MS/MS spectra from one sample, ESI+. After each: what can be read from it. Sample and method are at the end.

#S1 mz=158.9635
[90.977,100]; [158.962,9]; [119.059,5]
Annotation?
Reads as salt cluster ion (C2H2O4Na3+). A better scan would help confirm this. Retention 587 s.

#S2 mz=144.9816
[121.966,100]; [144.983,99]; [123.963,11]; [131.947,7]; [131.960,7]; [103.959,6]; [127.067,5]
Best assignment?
Likely inorganic or metal-containing ion. Retention 590 s.

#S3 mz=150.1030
[150.101,100] = C8H12N3+ precursor; [109.075,44] = C6H9N2+ (loss of C2H3N); [82.947,33]; [96.082,33] = C6H10N+ (loss of C2H2N2); [80.949,26]
What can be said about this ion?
Ion formula probably C8H12N3+. Retention 596 s.

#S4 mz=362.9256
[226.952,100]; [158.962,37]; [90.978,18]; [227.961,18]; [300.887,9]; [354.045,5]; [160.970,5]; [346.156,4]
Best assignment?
Likely inorganic or metal-containing ion. Retention 598 s.

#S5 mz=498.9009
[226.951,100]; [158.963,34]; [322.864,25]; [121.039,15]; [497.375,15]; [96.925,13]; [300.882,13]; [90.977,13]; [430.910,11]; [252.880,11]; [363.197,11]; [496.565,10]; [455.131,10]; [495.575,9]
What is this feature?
Likely inorganic or metal-containing ion. A better scan would help confirm this. Retention 593 s.

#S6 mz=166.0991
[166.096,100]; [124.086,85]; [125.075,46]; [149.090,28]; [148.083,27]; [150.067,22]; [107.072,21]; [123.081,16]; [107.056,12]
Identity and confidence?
Ion formula probably C8H12N3O+. Retention 594 s.

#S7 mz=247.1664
[124.087,100] = C6H10N3+ (loss of C6H9N3); [247.167,32] = C12H19N6+ precursor; [189.113,15] = C10H13N4+ (loss of C2H6N2); [125.091,9]; [165.111,6]; [190.120,6]; [212.912,6]; [229.989,5]; [223.004,5]; [194.907,5]; [190.107,5] = C9H12N5+ (loss of C3H7N); [206.138,4]
Identity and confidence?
Ion formula probably C12H19N6+. A better scan would help confirm this. Retention 598 s.

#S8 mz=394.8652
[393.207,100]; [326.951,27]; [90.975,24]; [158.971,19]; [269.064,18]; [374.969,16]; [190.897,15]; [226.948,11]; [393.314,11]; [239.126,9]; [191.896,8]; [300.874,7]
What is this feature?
Likely inorganic or metal-containing ion. Retention 592 s.

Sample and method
Sample origin: Homo sapiens
Instrument: maXis
This injection: material: facial skin swab; extract: ethanol-water 1:1; clinical group: healthy; method: C18 reverse phase, ESI positive, maXis
Project: Shiseido skin samples
